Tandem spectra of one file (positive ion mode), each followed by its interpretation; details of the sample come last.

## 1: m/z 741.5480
289.245 1
327.383 1
354.373 6 C23H48NO+
354.400 1
388.358 12 C26H46NO+
463.454 1
558.487 12
572.495 1
626.535 2
682.477 21 C36H70NNaO7P+ (loss of C3H9N)
741.551 100 C39H79N2NaO7P+ (precursor)
Annotation?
C39H79N2NaO7P+; most likely C39H79N2O7P as [M+Na]+. No structure assigned. Likely class: Sphingolipids. Confidence 0.82. Observed at 339 s.

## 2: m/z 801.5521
219.174 96 C15H23O+
784.524 19 C48H70N3O6+ (loss of NH3)
801.553 100 C48H73N4O6+ (precursor)
What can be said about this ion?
[M+NH4]+ of C48H69N3O6; best candidate, uncertain: Irganox 3114, CC(C)(C)c1cc(Cn2c(=O)n(Cc3cc(C(C)(C)C)c(O)c(C(C)(C)C)c3)c(=O)n(Cc3cc(C(C)(C)C)c(O)c(C(C)(C)C)c3)c2=O)cc(C(C)(C)C)c1O. Likely class: Benzene and substituted derivatives. Confidence 0.65. Observed at 339 s.
Chance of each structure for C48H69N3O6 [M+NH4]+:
Irganox 3114, CC(C)(C)c1cc(Cn2c(=O)n(Cc3cc(C(C)(C)C)c(O)c(C(C)(C)C)c3)c(=O)n(Cc3cc(C(C)(C)C)c(O)c(C(C)(C)C)c3)c2=O)cc(C(C)(C)C)c1O 0.65
something else 0.35

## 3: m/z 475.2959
251.046 41 C12H12O4P+
307.109 49 C16H20O4P+ (loss of C12H24)
363.173 100 C20H28O4P+ (loss of C8H16)
419.234 67 C24H36O4P+ (loss of C4H8)
475.299 91 C28H44O4P+ (precursor)
Which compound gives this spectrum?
[M+H]+ of C28H43O4P; best candidate, uncertain: bis(2,4-ditert-butylphenyl) hydrogen phosphate, CC(C)(C)c1ccc(OP(=O)(O)Oc2ccc(C(C)(C)C)cc2C(C)(C)C)c(C(C)(C)C)c1. Likely class: Organic phosphoric acids and derivatives. Confidence 0.59. Observed at 340 s.
Chance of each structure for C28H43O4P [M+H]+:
bis(2,4-ditert-butylphenyl) hydrogen phosphate, CC(C)(C)c1ccc(OP(=O)(O)Oc2ccc(C(C)(C)C)cc2C(C)(C)C)c(C(C)(C)C)c1 0.59
something else 0.41

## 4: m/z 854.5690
184.073 15 C5H15NO4P+
577.520 26 C37H69O4+
837.550 4 C43H82O13P+ (loss of NH3)
854.570 100 C43H85NO13P+ (precursor)
Best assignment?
Best ion formula, uncertain: C43H85NO13P+. Confidence 0.59. Observed at 342 s.

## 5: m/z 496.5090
298.348 12 C20H44N+ (loss of C12H22O2)
414.267 5
450.465 6 C30H60NO+ (loss of C2H6O)
479.482 100 C32H63O2+ (loss of NH3)
496.509 64 C32H66NO2+ (precursor)
Annotation?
Tentatively NAE 30:0, CCCCCCCCCCCCCCCCCCCCCCCCCCCCCC(=O)NCCO or a related isomer (C32H65NO2, [M+H]+). Confidence 0.51. Observed at 343 s.
Chance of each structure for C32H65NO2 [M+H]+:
NAE 30:0, CCCCCCCCCCCCCCCCCCCCCCCCCCCCCC(=O)NCCO 0.42
CCCCCCCCCCCCCCCCCCCCNC(=O)CCCCCCCCCCCO (in silico) 0.04
something else 0.54

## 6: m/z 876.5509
298.347 1 C20H44N+
599.506 1
691.643 1
691.675 1
693.484 15
817.478 13 C47H71NaO8P+ (loss of C3H9N)
876.551 100 C50H80NNaO8P+ (precursor)
Best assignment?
Probably PC 42:10, C50H80NO8P, as [M+Na]+. This scan alone may not settle the call. Confidence 0.84. Observed at 345 s.

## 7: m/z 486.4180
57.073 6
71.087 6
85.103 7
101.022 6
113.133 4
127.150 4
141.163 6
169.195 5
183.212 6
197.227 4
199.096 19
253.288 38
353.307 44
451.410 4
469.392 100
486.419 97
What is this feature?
Precursor loses NH3 to 469.392. By mass alone: 169.195 C12H25+, 141.163 C10H21+. Observed at 348 s.

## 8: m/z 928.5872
651.535 100
911.564 19 C49H84O13P+ (loss of NH3)
928.592 20 C49H87NO13P+ (precursor)
Annotation?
Tentatively the lipid PI 40:6 (C49H83O13P, [M+NH4]+). Confidence 0.58. Observed at 350 s.

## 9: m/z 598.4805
76.023 19
122.025 13
239.239 5
314.249 15
342.247 83 C19H36NO2S+
360.257 100 C19H38NO3S+
479.359 4
563.505 10
563.537 10
Which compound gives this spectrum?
Best ion formula, uncertain: C35H68NO4S+. Likely class: Carboxylic acids and derivatives. Confidence 0.66. Observed at 353 s.
Chance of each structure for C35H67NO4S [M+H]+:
2-[di(hexadecanoyl)amino]-3-sulfanylpropanoic acid, CCCCCCCCCCCCCCCC(=O)N(C(=O)CCCCCCCCCCCCCCC)C(CS)C(=O)O 0.24
2-(hexadecanoylamino)-3-hexadecanoylsulfanylpropanoic acid, CCCCCCCCCCCCCCCC(=O)NC(CSC(=O)CCCCCCCCCCCCCCC)C(=O)O 0.13
something else 0.63

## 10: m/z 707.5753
125.000 4
184.074 100 C5H15NO4P+
185.077 29
705.289 5
What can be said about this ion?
Best ion formula, uncertain: C38H80N2O7P+. Likely class: Glycerophospholipids. Confidence 0.84. Observed at 354 s.

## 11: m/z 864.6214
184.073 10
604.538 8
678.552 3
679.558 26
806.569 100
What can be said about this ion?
Best ion formula, uncertain: C46H88NO13+. What was isolated is the M+2 isotope of that ion. Observed at 355 s.

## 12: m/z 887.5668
341.307 7 C21H41O3+
627.533 100 C41H71O4+
702.549 14
789.640 15
807.657 5
887.560 96 C47H84O13P+ (precursor)
Annotation?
Tentatively the lipid PI 38:4 (C47H83O13P, [M+H]+). Confidence 0.62. Observed at 358 s.

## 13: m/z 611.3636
387.116 5 C24H20O3P+
443.176 10 C28H28O3P+ (loss of C12H24)
499.239 48 C32H36O3P+ (loss of C8H16)
555.304 38 C36H44O3P+ (loss of C4H8)
611.363 100 C40H52O3P+ (precursor)
Identity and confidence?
Best ion formula, uncertain: C40H52O3P+. Likely class: Benzene and substituted derivatives. Confidence 0.66. Observed at 358 s.
Chance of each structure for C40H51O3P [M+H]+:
CC(C)(C)c1ccc(OP(Oc2ccc(-c3ccccc3)cc2)Oc2ccc(C(C)(C)C)cc2C(C)(C)C)c(C(C)(C)C)c1 (in silico) 0.10
something else 0.90

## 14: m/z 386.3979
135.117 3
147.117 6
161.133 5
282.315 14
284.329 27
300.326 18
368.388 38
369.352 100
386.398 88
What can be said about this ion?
Ion formula C24H52NO2+; adduct and structure open. Observed at 361 s.

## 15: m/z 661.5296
264.271 6
502.490 18
502.510 12
520.508 67 C34H66NO2+ (loss of C2H8NO4P)
600.466 7
643.521 3
643.542 3
661.529 100 C36H74N2O6P+ (precursor)
What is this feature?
Probably PE-Cer 34:1;O2, C36H73N2O6P, as [M+H]+. Confidence 0.72. Observed at 361 s.

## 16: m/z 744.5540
184.073 18 C5H15NO4P+
311.259 1 C19H35O3+
547.472 2 C35H63O4+ (loss of C6H16NO4P)
601.517 26 C39H69O4+ (loss of C2H10NO4P)
603.530 5
685.419 2
726.573 2
727.521 2
744.553 100 C41H79NO8P+ (precursor)
Which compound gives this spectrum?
Best ion formula, uncertain: C41H79NO8P+. Likely class: Glycerophospholipids. Confidence 0.77. Observed at 362 s.

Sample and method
Sample origin: Mus musculus
Sample: treatment: high-fat diet, diet reversed to control; time: 24 weeks of age; material: sciatic nerve; strain: C57BL/6
Title: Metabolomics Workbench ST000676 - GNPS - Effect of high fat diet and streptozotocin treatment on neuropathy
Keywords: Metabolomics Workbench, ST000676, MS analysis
